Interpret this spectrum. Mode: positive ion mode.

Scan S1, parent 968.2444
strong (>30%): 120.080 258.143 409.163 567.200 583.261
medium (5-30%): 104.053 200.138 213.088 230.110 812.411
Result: By mass alone: 120.080 C8H10N+. Possible markers: 120.080 (phenylalanine immonium). Retention 315 s.

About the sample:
Organism or sample type: Mus musculus
Instrument: impact
Health: colorectal cancer
Material: caecum tissue
Method: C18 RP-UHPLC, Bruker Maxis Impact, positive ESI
Extract: methanol-water (1:1)
Dataset: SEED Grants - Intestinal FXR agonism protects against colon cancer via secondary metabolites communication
